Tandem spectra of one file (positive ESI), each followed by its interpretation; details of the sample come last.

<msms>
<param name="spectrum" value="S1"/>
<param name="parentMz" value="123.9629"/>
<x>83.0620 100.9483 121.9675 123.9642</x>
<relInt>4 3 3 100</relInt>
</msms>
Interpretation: Reads as inorganic or metal-containing ion. (p = 0.80). Retention time: 612 s.

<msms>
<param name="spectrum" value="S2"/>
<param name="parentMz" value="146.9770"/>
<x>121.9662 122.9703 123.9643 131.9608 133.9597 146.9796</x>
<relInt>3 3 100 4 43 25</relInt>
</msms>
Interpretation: Reads as inorganic or metal-containing ion. (p = 0.80). Retention time: 613 s.

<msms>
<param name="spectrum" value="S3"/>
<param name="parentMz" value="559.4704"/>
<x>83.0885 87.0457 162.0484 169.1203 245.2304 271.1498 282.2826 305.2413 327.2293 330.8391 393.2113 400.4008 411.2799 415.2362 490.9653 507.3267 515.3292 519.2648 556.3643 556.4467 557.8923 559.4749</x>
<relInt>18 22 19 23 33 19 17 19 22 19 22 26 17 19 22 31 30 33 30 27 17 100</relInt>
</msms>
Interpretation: Ion formula probably C34H64NaO4+. This ion alone may not settle the call. Retention time: 614 s.

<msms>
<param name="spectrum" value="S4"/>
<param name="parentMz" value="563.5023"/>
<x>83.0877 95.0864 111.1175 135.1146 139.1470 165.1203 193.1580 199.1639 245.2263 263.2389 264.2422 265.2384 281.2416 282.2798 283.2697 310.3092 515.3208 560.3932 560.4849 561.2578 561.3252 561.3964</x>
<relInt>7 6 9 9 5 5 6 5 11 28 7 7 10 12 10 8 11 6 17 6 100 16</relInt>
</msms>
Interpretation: Ion formula probably C36H67O4+. Some main peaks are unassigned, so the spectrum may be mixed. Retention time: 615 s.

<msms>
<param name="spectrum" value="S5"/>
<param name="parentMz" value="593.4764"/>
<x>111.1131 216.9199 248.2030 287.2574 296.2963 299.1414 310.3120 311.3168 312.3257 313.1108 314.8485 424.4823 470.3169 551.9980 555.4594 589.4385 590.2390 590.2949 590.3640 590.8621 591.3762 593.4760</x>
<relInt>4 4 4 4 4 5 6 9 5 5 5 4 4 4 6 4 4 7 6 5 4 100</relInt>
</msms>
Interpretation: Ion formula probably C36H65O6+. A better scan would help confirm this. Retention time: 616 s.

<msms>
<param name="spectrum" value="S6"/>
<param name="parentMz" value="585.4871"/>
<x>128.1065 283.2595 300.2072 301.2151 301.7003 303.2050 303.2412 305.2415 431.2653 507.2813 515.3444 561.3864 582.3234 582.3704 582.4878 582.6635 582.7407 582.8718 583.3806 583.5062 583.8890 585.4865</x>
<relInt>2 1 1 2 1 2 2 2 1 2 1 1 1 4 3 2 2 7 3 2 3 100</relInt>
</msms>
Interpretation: The ion is C36H66NaO4+. This ion alone may not settle the call. Retention time: 617 s.

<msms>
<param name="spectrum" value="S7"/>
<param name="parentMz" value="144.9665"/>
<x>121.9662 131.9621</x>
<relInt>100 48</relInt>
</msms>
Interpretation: Reads as inorganic or metal-containing ion. (p = 0.80). Retention time: 619 s.

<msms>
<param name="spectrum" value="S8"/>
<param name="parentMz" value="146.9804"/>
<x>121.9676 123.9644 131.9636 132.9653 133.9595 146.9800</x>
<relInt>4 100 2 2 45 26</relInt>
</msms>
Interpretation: Reads as inorganic or metal-containing ion. (p = 0.80). Retention time: 620 s.

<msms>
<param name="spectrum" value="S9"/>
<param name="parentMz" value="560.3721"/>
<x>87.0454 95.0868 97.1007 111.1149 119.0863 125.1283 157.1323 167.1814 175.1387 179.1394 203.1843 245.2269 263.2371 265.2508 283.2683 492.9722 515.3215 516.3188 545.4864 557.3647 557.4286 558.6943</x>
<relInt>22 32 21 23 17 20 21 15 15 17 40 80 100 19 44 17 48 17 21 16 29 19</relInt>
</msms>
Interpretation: Ion formula probably C27H56NNaO7P+. This spectrum alone may not be enough to confirm it. Retention time: 621 s.

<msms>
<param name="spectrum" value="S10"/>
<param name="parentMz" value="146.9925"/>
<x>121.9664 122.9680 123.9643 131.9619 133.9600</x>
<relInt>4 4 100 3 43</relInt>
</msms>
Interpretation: Reads as inorganic or metal-containing ion. (p = 0.80). Retention time: 621 s.

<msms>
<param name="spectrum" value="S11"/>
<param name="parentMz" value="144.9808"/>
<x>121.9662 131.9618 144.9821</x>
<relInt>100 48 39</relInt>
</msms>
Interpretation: Reads as inorganic or metal-containing ion. (p = 0.80). Retention time: 625 s.

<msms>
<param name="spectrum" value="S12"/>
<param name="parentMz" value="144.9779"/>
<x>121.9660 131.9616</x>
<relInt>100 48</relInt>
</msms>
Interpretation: Reads as inorganic or metal-containing ion. (p = 0.80). Retention time: 626 s.

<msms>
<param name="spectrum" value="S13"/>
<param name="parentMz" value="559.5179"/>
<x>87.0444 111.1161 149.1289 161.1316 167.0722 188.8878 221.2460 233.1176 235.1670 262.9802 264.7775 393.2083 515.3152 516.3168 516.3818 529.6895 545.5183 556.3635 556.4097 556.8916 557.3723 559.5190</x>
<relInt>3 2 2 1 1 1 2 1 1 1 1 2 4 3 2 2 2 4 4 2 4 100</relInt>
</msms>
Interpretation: Ion formula probably C34H68N2NaO2+. This ion alone may not settle the call. Retention time: 627 s.

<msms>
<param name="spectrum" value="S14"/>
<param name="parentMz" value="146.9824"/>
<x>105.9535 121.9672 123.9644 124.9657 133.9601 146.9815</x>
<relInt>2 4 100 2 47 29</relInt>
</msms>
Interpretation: Reads as inorganic or metal-containing ion. (p = 0.80). Retention time: 628 s.

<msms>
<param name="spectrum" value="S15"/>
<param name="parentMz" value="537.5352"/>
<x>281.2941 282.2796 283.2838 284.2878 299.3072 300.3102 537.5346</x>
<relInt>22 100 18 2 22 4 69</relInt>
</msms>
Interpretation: Tentatively N-[2-(hexadecanoylamino)ethyl]hexadecanamide, CCCCCCCCCCCCCCCC(=O)NCCNC(=O)CCCCCCCCCCCCCCC or a related isomer (C34H68N2O2, [M+H]+). Likely class: Fatty Acyls. (p = 0.68). Retention time: 629 s.
Possible structures for C34H68N2O2 [M+H]+ (probability): 68% N-[2-(hexadecanoylamino)ethyl]hexadecanamide, CCCCCCCCCCCCCCCC(=O)NCCNC(=O)CCCCCCCCCCCCCCC | 32% not listed
Fragment ions: 281.2941 C18H37N2+ | 282.2796 C18H36NO+ | 299.3072 C18H39N2O+ | 537.5346 precursor

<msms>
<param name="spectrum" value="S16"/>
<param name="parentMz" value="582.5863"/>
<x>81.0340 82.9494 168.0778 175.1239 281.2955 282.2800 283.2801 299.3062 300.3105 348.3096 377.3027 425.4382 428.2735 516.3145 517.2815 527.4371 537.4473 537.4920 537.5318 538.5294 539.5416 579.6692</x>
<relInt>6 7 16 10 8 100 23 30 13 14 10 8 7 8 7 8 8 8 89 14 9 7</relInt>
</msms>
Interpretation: Mass differences fit C2H7N to 537.5318. Low-mass fragments fit 81.0340 C5H5O+. Retention time: 629 s.

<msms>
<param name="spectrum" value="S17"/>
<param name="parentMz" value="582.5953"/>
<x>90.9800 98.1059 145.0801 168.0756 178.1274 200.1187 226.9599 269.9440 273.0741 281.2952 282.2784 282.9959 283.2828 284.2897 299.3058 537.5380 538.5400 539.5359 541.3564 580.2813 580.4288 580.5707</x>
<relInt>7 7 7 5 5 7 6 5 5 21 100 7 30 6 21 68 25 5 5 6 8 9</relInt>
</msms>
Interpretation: Ion formula probably C36H76N3O2+. A better scan would help confirm this. (p = 0.68). Retention time: 630 s.
Possible structures for C36H72N2O2 [M+NH4]+ (probability): 30% N-[2-(hexadecanoylamino)ethyl]octadecanamide, CCCCCCCCCCCCCCCCCC(=O)NCCNC(=O)CCCCCCCCCCCCCCC | 70% not listed
Fragment ions: 281.2952 C18H37N2+ | 282.2784 C18H36NO+ | 299.3058 C18H39N2O+ | 537.5380 C34H69N2O2+ (C2H7N lost)

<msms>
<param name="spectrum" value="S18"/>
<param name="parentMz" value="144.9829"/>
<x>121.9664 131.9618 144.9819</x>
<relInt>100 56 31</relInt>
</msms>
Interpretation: Reads as inorganic or metal-containing ion. (p = 0.80). Retention time: 630 s.

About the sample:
Source: Homo sapiens
MS platform: maXis
Study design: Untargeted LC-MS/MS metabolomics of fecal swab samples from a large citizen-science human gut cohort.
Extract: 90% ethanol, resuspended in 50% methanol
Clinical group: unhealthy (not otherwise specified)
Material: feces
Title: AmericanGut3K dataset
Keywords: Fecal
Accession: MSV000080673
